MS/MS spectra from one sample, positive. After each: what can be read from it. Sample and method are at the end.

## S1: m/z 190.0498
190.0499 (821, precursor), 167.9772 (54), 163.0586 (100), 162.0912 (42), 162.0551 (999, C9H8NO2+ loss of CO), 139.9821 (38), 121.0648 (37), 85.0285 (78, C4H5O2+)
What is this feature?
Tentatively Kynurenic acid, O=C(O)c1cc(=O)c2ccccc2[nH]1 (C10H7NO3, [M+H]+). Likely class: Quinolines and derivatives. Estimated probability 0.54. Observed at 2.6 min.
Possible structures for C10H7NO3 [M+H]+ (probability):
Kynurenic acid, O=C(O)c1cc(=O)c2ccccc2[nH]1 54%
8-hydroxy-2-quinolinecarboxylic acid, O=C(O)c1ccc2cccc(O)c2n1 5%
not listed 41%

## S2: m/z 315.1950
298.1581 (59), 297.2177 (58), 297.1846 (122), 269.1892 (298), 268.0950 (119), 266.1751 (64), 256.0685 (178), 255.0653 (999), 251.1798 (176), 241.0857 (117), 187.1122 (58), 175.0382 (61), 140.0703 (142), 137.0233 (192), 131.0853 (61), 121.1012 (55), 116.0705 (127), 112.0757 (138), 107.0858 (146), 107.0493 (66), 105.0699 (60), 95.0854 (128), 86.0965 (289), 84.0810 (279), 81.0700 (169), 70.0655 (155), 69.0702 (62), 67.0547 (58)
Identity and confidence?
Losses from the precursor: H2O to 297.1846, CH2O2 to 269.1892, CH2O2 + H2O to 251.1798. By mass alone: 131.0853 C10H11+, 107.0858 C8H11+, 105.0699 C8H9+, 95.0854 C7H11+, 86.0965 C5H12N+, 84.0810 C5H10N+, 81.0700 C6H9+, 70.0655 C4H8N+, 69.0702 C5H9+, 67.0547 C5H7+. Often a marker: 86.0965 (leucine or isoleucine immonium), 84.0810 (lysine or pipecolate immonium), 70.0655 (proline immonium); isomers are possible. Observed at 2.7 min.

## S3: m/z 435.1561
435.1556 (999, precursor), 417.1474 (46, C19H26N2NaO5S+ loss of H2O), 355.2485 (69), 337.2377 (51), 335.2206 (29), 319.2261 (29), 305.0927 (64, C13H18N2NaO3S+), 179.1061 (25, C11H15O2+), 149.0233 (23, C8H5O3+), 136.0755 (22, C8H10NO+), 130.0860 (28, C6H12NO2+), 124.0757 (24, C7H10NO+), 123.1169 (24, C9H15+), 121.1014 (27), 120.0809 (63, C8H10N+), 116.0708 (120, C5H10NO2+), 110.0712 (26), 109.1010 (23, C8H13+), 107.0854 (26, C8H11+), 95.0490 (25, C6H7O+), 88.0393 (24, C3H6NO2+), 86.0966 (175, C5H12N+), 85.0648 (25, C5H9O+), 84.0810 (117, C5H10N+), 81.0700 (27, C6H9+), 72.0812 (108, C4H10N+), 71.0495 (23, C4H7O+), 70.0654 (153, C4H8N+)
What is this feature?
Likely formula C19H28N2O6S ([M+Na]+, ion C19H28N2NaO6S+). A better scan would help confirm this. Estimated probability 0.82. Observed at 2.7 min.
Possible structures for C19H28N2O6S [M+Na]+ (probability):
CC(C)(CO)C(O)C(=O)NCCC(=O)NCCSC(=O)C(O)c1ccccc1 (in silico) 13%
CC(C)(CO)C(O)C(=O)NCCC(=O)NCCSC(=O)Cc1ccc(O)cc1 (in silico) 4%
not listed 83%

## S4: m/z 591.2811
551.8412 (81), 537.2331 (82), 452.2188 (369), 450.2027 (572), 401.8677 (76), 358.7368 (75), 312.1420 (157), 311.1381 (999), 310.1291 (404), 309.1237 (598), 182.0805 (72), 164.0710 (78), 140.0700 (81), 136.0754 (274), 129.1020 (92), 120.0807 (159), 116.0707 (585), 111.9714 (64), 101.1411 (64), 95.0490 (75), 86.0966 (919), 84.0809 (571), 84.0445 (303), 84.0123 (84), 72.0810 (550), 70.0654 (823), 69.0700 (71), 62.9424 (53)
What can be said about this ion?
By mass alone: 120.0807 C8H10N+, 116.0707 C5H10NO2+, 86.0966 C5H12N+, 84.0809 C5H10N+, 84.0445 C4H6NO+, 72.0810 C4H10N+, 70.0654 C4H8N+, 69.0700 C5H9+. Often a marker: 120.0807 (phenylalanine immonium), 86.0966 (leucine or isoleucine immonium), 84.0809 (lysine or pipecolate immonium); isomers are possible. Observed at 2.6 min.

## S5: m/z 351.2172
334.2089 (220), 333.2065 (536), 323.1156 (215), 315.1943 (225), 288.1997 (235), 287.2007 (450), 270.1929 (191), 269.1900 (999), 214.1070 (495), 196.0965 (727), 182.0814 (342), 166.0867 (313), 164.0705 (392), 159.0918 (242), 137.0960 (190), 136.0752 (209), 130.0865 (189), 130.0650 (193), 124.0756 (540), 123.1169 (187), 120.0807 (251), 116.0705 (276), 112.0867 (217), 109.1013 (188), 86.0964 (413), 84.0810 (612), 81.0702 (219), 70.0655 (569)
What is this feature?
Losses from the precursor: H2O to 333.2065, CH2O2 + H2O to 287.2007. By mass alone: 159.0918 C10H11N2+, 130.0650 C9H8N+, 123.1169 C9H15+, 120.0807 C8H10N+, 116.0705 C5H10NO2+, 109.1013 C8H13+, 86.0964 C5H12N+, 84.0810 C5H10N+, 81.0702 C6H9+, 70.0655 C4H8N+. Often a marker: 159.0918 (tryptophan immonium), 130.0650 (indole methylene), 120.0807 (phenylalanine immonium); isomers are possible. Observed at 2.6 min.

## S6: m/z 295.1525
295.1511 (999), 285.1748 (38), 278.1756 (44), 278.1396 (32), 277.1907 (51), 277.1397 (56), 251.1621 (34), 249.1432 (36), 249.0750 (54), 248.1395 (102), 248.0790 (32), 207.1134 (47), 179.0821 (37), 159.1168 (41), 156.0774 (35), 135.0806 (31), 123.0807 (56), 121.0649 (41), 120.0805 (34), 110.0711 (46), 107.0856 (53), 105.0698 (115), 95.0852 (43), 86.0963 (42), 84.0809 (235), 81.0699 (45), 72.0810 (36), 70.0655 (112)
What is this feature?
Losses from the precursor: CO2 to 251.1621. By mass alone: 159.1168 C12H15+, 120.0805 C8H10N+, 107.0856 C8H11+, 105.0698 C8H9+, 95.0852 C7H11+, 86.0963 C5H12N+, 84.0809 C5H10N+, 81.0699 C6H9+, 72.0810 C4H10N+, 70.0655 C4H8N+. Often a marker: 86.0963 (leucine or isoleucine immonium), 84.0809 (lysine or pipecolate immonium), 70.0655 (proline immonium); isomers are possible. Observed at 2.7 min.

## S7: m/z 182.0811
165.0742 (107), 164.0706 (999, C9H10NO2+ loss of H2O), 159.9693 (153), 141.9586 (121), 137.0796 (69), 136.0757 (701, C8H10NO+ loss of CH2O2), 131.9742 (255), 113.9637 (628), 90.9478 (47), 72.9374 (74)
Best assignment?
Likely formula C9H11NO3 ([M+H]+, ion C9H12NO3+). Estimated probability 0.90. Observed at 2.7 min.

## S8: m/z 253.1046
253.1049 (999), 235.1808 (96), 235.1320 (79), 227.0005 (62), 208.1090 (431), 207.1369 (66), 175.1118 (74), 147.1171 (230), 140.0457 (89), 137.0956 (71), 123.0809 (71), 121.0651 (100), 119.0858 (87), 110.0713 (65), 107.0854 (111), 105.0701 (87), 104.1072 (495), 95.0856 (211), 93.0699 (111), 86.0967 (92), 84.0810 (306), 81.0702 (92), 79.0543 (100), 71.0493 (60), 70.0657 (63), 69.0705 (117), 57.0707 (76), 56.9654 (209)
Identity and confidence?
By mass alone: 123.0809 C8H11O+, 107.0854 C8H11+, 104.1072 C5H14NO+, 95.0856 C7H11+, 93.0699 C7H9+, 86.0967 C5H12N+, 84.0810 C5H10N+, 81.0702 C6H9+, 79.0543 C6H7+, 70.0657 C4H8N+, 69.0705 C5H9+, 57.0707 C4H9+. Often a marker: 104.1072 (choline), 86.0967 (leucine or isoleucine immonium), 84.0810 (lysine or pipecolate immonium); isomers are possible. Observed at 2.6 min.

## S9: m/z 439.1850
439.1830 (999, precursor), 423.1634 (120), 422.1595 (584, C24H24NO6+ loss of NH3), 324.0935 (110), 323.0918 (684, C19H15O5+), 316.1414 (221, C17H20N2O4+•), 310.2375 (93), 298.1039 (77), 291.0627 (77, C13H11N2O6+), 256.0605 (394, C14H10NO4+), 233.0920 (347, C12H13N2O3+), 210.1234 (85), 201.0546 (778, C12H9O3+), 156.0770 (121), 137.0598 (625, C8H9O2+), 129.1024 (84, C6H13N2O+), 120.0809 (272, C8H10N+), 116.0705 (430, C5H10NO2+), 110.0712 (281), 109.0648 (87, C7H9O+), 107.0851 (89, C8H11+), 95.0491 (112, C6H7O+), 86.0964 (656, C5H12N+), 84.0810 (713, C5H10N+), 83.0492 (78, C5H7O+), 81.0701 (201, C6H9+), 72.0811 (938, C4H10N+), 70.0655 (579, C4H8N+)
Which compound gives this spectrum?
Likely formula C24H26N2O6 ([M+H]+, ion C24H27N2O6+). A better scan would help confirm this. Estimated probability 0.79. Observed at 2.6 min.

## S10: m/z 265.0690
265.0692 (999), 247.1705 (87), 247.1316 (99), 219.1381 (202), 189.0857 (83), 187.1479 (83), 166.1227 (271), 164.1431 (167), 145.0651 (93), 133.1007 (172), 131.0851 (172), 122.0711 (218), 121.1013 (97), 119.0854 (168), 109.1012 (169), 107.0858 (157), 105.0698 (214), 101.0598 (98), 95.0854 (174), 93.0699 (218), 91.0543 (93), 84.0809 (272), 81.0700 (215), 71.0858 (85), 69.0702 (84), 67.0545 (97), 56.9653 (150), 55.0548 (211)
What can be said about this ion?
Ion formula C12H10N4NaO2+; adduct and structure open. This ion alone may not settle the call. Observed at 2.7 min.

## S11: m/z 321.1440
303.1326 (230, C16H19N2O4+ loss of H2O), 286.1265 (150), 285.1229 (999, C16H17N2O3+ loss of 2 H2O), 275.1129 (173), 258.1119 (327, C15H16NO3+ loss of CH5NO2), 257.1286 (212, C15H17N2O2+ loss of CH2O2 + H2O), 243.1130 (222, C14H15N2O2+ loss of C2H6O3), 207.0521 (97), 197.0998 (86), 196.0968 (546, C10H14NO3+), 180.1012 (74, C10H14NO2+), 173.0958 (167, C12H13O+), 168.1022 (75, C9H14NO2+), 162.0556 (100, C9H8NO2+), 147.0804 (84, C10H11O+), 146.0600 (99, C9H8NO+), 133.1010 (79, C10H13+), 133.0649 (371, C9H9O+), 126.0913 (92, C7H12NO+), 124.0759 (89, C7H10NO+), 109.1011 (94, C8H13+), 108.0809 (143, C7H10N+), 95.0857 (138, C7H11+), 93.0699 (86, C7H9+), 86.0966 (205, C5H12N+), 84.0809 (156, C5H10N+), 81.0702 (123, C6H9+), 69.0702 (88, C5H9+)
What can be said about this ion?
Best ion formula, uncertain: C16H21N2O5+. Estimated probability 0.78. Observed at 2.7 min.

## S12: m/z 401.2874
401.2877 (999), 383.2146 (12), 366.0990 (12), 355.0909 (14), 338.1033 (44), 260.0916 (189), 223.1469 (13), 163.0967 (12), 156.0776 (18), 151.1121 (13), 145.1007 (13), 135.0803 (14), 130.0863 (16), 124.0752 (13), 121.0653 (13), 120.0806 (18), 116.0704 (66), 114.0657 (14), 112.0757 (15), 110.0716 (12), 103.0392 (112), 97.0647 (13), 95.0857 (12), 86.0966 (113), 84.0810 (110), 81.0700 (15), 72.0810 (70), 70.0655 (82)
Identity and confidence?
By mass alone: 151.1121 C10H15O+, 145.1007 C11H13+, 121.0653 C8H9O+, 120.0806 C8H10N+, 116.0704 C5H10NO2+, 114.0657 C4H8N3O+, 103.0392 C4H7O3+, 95.0857 C7H11+, 86.0966 C5H12N+, 84.0810 C5H10N+, 81.0700 C6H9+, 72.0810 C4H10N+, 70.0655 C4H8N+. Often a marker: 86.0966 (leucine or isoleucine immonium), 84.0810 (lysine or pipecolate immonium), 70.0655 (proline immonium); isomers are possible. Observed at 2.7 min.

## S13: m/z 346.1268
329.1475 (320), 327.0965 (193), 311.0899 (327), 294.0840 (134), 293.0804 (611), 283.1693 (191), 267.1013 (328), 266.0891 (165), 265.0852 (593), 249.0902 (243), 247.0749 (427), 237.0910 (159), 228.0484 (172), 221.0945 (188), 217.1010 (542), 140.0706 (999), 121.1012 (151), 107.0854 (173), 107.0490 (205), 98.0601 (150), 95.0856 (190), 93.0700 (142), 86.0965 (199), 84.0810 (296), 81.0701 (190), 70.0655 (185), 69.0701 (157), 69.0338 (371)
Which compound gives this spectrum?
Tentative formulas, best first: C18H20NO6+ (83% of fragment height). Losses from the precursor: H2O + NH3 to 311.0899. By mass alone: 107.0854 C8H11+, 95.0856 C7H11+, 93.0700 C7H9+, 86.0965 C5H12N+, 84.0810 C5H10N+, 81.0701 C6H9+, 70.0655 C4H8N+, 69.0701 C5H9+. Often a marker: 86.0965 (leucine or isoleucine immonium), 84.0810 (lysine or pipecolate immonium), 70.0655 (proline immonium); isomers are possible. Observed at 2.7 min.

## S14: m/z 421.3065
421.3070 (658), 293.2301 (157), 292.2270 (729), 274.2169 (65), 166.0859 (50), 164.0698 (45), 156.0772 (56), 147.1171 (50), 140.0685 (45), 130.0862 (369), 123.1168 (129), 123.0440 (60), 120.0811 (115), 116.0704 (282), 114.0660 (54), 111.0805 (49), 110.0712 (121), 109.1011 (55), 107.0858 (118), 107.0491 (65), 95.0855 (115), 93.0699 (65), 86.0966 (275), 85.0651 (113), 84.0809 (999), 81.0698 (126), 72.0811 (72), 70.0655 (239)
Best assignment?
Tentative formulas, best first: C24H41N2O4+ (91% of fragment height). Top candidate: [M+H]+ of C24H40N2O4. Assuming C24H41N2O4+: main product ions: 292.2270 C18H30NO2+, 274.2169 C18H28NO+, 166.0859 C9H12NO2+, 164.0698 C9H10NO2+, 147.1171 C11H15+, 130.0862 C6H12NO2+, 123.1168 C9H15+, 123.0440 C7H7O2+, 120.0811 C8H10N+, 116.0704 C5H10NO2+, 111.0805 C7H11O+, 109.1011 C8H13+, 107.0858 C8H11+, 107.0491 C7H7O+, 95.0855 C7H11+, 93.0699 C7H9+, 86.0966 C5H12N+, 85.0651 C5H9O+, 84.0809 C5H10N+, 81.0698 C6H9+, 72.0811 C4H10N+, 70.0655 C4H8N+. Observed at 2.7 min.

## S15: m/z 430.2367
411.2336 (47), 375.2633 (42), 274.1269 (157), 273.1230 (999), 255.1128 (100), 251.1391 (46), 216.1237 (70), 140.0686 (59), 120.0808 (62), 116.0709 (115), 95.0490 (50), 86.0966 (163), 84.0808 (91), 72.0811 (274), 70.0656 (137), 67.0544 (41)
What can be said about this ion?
By mass alone: 120.0808 C8H10N+, 116.0709 C5H10NO2+, 86.0966 C5H12N+, 84.0808 C5H10N+, 72.0811 C4H10N+, 70.0656 C4H8N+. Often a marker: 86.0966 (leucine or isoleucine immonium); isomers are possible. Observed at 2.6 min.

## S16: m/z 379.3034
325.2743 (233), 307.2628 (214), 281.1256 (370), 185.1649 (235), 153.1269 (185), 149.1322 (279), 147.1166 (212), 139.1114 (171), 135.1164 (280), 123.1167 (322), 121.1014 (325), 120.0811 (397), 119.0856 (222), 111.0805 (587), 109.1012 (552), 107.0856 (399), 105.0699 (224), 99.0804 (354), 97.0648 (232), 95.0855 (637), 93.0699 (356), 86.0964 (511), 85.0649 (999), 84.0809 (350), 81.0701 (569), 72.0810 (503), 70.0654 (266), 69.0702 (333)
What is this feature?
By mass alone: 149.1322 C11H17+, 147.1166 C11H15+, 135.1164 C10H15+, 123.1167 C9H15+, 120.0811 C8H10N+, 119.0856 C9H11+, 109.1012 C8H13+, 107.0856 C8H11+, 105.0699 C8H9+, 95.0855 C7H11+, 93.0699 C7H9+, 86.0964 C5H12N+, 84.0809 C5H10N+, 81.0701 C6H9+, 72.0810 C4H10N+, 70.0654 C4H8N+, 69.0702 C5H9+. Often a marker: 120.0811 (phenylalanine immonium), 86.0964 (leucine or isoleucine immonium), 84.0809 (lysine or pipecolate immonium); isomers are possible. Observed at 2.7 min.

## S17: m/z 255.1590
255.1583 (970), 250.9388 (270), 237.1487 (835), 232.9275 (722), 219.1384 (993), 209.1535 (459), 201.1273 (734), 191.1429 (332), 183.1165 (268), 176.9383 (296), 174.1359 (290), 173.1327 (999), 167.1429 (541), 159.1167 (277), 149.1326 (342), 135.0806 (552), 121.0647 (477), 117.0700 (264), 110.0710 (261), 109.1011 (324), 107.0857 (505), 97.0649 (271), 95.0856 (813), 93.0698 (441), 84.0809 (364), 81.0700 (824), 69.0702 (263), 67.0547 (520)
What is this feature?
Losses from the precursor: H2O to 237.1487, 2 H2O to 219.1384, CH2O2 to 209.1535, 3 H2O to 201.1273. By mass alone: 149.1326 C11H17+, 110.0710 C5H8N3+, 109.1011 C8H13+, 107.0857 C8H11+, 95.0856 C7H11+, 93.0698 C7H9+, 84.0809 C5H10N+, 81.0700 C6H9+, 69.0702 C5H9+, 67.0547 C5H7+. Often a marker: 110.0710 (histidine immonium), 84.0809 (lysine or pipecolate immonium); isomers are possible. Observed at 2.7 min.

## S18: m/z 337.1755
183.0846 (101), 182.0812 (928, C9H12NO3+), 165.0741 (111), 164.0707 (999, C9H10NO2+), 136.0757 (102, C8H10NO+), 124.0756 (99, C7H10NO+)
Identity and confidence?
Likely formula C17H24N2O5 ([M+H]+, ion C17H25N2O5+). A better scan would help confirm this. Estimated probability 0.81. Observed at 2.7 min.

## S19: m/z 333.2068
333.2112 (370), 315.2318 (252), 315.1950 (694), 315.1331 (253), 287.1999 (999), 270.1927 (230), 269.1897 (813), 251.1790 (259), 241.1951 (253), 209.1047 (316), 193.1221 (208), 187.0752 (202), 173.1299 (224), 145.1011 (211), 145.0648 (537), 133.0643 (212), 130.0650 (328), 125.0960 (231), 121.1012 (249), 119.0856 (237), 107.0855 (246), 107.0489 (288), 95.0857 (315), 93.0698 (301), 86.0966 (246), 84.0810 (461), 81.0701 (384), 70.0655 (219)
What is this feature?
Losses from the precursor: H2O to 315.1950, CH2O2 + H2O to 269.1897. By mass alone: 145.1011 C11H13+, 130.0650 C9H8N+, 119.0856 C9H11+, 107.0855 C8H11+, 95.0857 C7H11+, 93.0698 C7H9+, 86.0966 C5H12N+, 84.0810 C5H10N+, 81.0701 C6H9+, 70.0655 C4H8N+. Often a marker: 130.0650 (indole methylene), 86.0966 (leucine or isoleucine immonium), 84.0810 (lysine or pipecolate immonium); isomers are possible. Observed at 2.7 min.

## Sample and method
Sample origin: Mus musculus
Instrument: Q Exactive
Study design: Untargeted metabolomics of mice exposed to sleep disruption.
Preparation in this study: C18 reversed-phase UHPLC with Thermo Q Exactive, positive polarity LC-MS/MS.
Strain: C57BL/6N
Treatment: sleep disruption (group not specified)
Method: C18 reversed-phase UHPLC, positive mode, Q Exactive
Project: ONR MouseStudy
Keywords: Sleep disruption
